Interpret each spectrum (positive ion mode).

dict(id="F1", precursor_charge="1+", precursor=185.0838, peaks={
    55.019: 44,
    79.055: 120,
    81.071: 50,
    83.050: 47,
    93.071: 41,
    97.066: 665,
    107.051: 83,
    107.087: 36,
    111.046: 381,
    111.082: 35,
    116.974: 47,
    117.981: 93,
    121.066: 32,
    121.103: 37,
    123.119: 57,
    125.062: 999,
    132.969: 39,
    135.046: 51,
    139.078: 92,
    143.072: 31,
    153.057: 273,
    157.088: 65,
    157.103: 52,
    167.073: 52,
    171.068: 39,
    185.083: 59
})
Mass differences fit CH4O to 153.057, C2H4O2 to 125.062. Observed at 4.8 min.

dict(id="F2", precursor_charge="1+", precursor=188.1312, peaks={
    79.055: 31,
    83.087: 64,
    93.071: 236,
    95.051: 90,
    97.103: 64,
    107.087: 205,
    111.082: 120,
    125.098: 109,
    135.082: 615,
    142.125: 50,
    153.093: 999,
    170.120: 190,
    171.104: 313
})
Mass differences fit NH3 to 171.104, H2O to 170.120, H2O + NH3 to 153.093. Observed at 4.8 min.

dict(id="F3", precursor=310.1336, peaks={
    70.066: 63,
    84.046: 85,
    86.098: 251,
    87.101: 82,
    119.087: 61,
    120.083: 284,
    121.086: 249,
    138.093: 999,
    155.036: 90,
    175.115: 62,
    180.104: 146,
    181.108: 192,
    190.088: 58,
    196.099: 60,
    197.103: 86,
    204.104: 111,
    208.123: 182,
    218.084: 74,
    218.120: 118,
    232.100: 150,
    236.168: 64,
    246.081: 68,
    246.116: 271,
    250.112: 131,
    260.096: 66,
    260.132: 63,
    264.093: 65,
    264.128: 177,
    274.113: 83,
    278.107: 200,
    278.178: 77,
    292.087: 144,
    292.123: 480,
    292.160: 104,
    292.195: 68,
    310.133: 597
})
Mass differences fit H2O to 292.123, CH4O to 278.107, CH2O2 to 264.128, C2H4O2 to 250.112. Fragments with one fitting formula: 121.086 C5H13O3+. Observed at 4.8 min.

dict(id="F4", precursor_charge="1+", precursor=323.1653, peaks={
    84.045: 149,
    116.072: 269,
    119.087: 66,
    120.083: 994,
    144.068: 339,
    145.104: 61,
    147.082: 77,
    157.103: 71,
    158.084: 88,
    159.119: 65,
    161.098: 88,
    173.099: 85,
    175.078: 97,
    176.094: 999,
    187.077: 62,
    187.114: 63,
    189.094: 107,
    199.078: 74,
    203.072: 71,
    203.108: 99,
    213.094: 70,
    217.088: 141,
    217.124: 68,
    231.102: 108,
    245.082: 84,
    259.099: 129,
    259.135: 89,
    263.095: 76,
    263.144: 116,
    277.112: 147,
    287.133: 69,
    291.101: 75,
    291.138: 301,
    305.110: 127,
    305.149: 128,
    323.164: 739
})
Mass differences fit CH4O to 291.138, C2H4O2 to 263.144. Observed at 4.9 min.

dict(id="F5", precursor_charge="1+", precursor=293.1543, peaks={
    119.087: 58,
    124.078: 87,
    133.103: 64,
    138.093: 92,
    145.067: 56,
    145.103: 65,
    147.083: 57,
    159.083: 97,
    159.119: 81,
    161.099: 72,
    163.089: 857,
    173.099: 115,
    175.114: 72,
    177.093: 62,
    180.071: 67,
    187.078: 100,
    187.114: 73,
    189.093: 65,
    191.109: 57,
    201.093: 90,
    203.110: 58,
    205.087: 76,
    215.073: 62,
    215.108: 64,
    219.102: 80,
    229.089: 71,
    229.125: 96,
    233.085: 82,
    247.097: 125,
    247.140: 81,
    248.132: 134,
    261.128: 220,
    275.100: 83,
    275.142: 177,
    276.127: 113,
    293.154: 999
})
Mass differences fit NH3 to 276.127, CH4O to 261.128, CH3NO to 248.132. Observed at 4.9 min.

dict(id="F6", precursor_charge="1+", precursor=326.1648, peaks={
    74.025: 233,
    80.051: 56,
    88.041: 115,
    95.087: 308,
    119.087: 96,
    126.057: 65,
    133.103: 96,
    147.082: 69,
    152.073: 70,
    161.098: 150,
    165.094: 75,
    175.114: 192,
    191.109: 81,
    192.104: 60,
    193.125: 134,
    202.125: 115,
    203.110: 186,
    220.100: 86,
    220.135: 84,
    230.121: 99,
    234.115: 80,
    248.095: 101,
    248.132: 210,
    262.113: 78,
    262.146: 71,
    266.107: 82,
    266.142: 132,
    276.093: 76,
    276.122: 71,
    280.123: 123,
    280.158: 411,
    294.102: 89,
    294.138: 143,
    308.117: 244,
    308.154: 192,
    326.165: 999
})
Mass differences fit H2O to 308.154, CH4O to 294.138, CH2O2 to 280.158, C2H6O to 280.123. Observed at 5.0 min.

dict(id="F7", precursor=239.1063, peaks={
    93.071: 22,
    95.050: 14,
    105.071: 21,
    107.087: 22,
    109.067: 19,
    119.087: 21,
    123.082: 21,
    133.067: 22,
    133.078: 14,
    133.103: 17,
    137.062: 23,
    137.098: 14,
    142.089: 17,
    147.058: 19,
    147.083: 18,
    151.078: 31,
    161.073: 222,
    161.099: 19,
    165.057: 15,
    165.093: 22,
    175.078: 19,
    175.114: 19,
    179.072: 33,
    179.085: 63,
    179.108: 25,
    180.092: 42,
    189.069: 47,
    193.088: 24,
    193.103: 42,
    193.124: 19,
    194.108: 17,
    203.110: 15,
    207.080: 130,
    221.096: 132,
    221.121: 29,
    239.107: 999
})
Tentative composition C16H15O2+. May be an in-source fragment. Observed at 5.0 min.

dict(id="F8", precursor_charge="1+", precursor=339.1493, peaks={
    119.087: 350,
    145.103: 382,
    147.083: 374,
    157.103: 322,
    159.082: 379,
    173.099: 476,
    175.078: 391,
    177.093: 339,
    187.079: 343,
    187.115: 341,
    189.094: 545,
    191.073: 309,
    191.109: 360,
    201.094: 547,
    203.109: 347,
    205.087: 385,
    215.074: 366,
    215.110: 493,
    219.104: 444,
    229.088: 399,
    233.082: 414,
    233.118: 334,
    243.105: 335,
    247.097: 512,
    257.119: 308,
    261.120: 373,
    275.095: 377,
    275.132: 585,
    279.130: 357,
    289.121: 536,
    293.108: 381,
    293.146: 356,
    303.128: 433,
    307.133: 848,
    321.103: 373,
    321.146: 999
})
Reads as calcium adduct ion (CaC11H29N3O4S+). Estimated probability 0.60. Observed at 5.0 min.

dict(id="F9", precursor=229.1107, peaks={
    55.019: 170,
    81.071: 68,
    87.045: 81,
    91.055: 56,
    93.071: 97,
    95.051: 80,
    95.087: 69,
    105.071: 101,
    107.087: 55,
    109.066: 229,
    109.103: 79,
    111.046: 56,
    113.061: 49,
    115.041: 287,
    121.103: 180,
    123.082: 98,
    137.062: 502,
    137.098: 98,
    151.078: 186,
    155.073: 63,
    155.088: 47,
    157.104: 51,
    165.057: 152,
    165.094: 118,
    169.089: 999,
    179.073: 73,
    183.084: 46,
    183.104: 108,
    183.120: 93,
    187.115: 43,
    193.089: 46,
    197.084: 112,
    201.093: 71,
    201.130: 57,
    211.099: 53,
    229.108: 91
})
Mass differences fit CH4O to 197.084, CH2O2 to 183.104, C2H4O2 to 169.089, CH2O2 + H2O to 165.094. Observed at 5.0 min.

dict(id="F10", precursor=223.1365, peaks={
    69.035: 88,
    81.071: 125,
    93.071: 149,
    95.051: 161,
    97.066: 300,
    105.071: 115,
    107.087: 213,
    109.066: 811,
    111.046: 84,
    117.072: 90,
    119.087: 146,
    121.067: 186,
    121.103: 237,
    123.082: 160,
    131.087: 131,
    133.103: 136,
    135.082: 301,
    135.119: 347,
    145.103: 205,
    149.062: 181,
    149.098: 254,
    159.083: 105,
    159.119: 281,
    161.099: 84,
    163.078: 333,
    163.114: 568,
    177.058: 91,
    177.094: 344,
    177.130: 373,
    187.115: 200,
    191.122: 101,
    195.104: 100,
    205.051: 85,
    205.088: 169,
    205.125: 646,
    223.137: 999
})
Mass differences fit H2O to 205.125, 2 H2O to 187.115, CH2O2 to 177.130, C2H6O to 177.094. Observed at 5.1 min.

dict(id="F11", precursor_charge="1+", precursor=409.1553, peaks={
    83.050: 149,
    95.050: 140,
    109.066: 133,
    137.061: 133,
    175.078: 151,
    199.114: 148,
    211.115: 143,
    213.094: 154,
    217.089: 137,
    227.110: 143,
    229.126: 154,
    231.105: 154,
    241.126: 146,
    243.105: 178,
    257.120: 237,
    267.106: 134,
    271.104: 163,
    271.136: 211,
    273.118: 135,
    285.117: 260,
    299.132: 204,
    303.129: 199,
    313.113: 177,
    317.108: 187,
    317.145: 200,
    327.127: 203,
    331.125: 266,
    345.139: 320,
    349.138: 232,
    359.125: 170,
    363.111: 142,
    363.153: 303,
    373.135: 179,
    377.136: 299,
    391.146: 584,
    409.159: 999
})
Reads as calcium adduct ion (CaC14H31N3O6S+). Estimated probability 0.60. Observed at 5.1 min.

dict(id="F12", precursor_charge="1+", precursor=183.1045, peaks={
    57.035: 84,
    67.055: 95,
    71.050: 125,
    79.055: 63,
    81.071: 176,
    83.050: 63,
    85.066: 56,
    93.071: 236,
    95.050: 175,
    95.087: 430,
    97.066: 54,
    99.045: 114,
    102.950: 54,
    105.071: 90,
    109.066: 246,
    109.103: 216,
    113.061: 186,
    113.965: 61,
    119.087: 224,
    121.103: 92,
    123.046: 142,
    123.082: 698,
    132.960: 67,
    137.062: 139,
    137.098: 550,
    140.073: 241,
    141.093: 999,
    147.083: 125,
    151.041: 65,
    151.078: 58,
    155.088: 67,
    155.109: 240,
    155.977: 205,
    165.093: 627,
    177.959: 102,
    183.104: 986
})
Mass differences fit H2O to 165.093, CO to 155.109, C2H2O to 141.093, CH2O2 to 137.098. Observed at 5.2 min.

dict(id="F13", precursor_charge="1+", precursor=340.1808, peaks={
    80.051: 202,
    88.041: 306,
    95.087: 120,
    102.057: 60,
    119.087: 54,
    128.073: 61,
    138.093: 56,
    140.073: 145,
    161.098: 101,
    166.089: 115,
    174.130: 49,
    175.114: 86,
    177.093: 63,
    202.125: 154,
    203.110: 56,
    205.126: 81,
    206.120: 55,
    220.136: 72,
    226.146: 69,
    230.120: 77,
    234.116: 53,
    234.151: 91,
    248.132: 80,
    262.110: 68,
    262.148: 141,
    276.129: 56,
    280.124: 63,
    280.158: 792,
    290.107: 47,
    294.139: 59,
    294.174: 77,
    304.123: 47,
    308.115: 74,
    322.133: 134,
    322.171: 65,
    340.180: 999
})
Reads as calcium adduct ion (CaC16H30NO4+). Estimated probability 0.53. Observed at 5.2 min.

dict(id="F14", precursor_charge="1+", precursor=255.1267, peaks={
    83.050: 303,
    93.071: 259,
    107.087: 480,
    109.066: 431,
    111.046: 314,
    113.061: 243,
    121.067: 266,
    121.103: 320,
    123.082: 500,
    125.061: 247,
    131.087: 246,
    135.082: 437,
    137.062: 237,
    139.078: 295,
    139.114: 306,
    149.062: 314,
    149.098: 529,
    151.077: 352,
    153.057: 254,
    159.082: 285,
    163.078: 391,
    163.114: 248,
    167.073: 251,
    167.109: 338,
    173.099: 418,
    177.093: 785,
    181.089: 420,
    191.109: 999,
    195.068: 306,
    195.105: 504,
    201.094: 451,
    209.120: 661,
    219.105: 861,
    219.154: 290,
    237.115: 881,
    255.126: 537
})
Mass differences fit H2O to 237.115, 2 H2O to 219.105, CH2O2 to 209.120, CH2O2 + H2O to 191.109. Observed at 5.3 min.

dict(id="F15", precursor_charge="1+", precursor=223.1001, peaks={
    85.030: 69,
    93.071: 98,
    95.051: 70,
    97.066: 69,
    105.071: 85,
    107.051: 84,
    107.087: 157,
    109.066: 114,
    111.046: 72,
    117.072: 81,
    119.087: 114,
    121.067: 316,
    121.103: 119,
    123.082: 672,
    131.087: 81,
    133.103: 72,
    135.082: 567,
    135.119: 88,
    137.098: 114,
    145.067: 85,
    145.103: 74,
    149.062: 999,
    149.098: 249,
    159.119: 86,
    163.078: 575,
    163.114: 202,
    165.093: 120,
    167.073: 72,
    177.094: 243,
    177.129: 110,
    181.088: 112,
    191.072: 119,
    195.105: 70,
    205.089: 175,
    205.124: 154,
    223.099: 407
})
Mass differences fit H2O to 205.089, CH2O2 to 177.094. Observed at 5.3 min.

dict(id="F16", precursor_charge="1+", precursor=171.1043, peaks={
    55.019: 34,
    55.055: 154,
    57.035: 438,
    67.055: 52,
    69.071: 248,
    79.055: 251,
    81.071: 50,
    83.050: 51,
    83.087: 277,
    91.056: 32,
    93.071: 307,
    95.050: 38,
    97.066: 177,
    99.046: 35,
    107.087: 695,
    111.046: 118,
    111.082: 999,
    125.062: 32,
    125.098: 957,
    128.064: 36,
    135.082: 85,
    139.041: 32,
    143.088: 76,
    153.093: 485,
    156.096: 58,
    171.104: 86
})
Mass differences fit H2O to 153.093, CH2O2 to 125.098, C2H4O2 to 111.082, CH2O2 + H2O to 107.087. Observed at 5.3 min.

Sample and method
Source given for the study: environmental samples
Preparation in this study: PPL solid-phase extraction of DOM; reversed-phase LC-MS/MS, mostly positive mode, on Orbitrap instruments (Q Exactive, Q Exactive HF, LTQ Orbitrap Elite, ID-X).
Method: laboratory 16
Extract: PPL solid-phase extraction
Material: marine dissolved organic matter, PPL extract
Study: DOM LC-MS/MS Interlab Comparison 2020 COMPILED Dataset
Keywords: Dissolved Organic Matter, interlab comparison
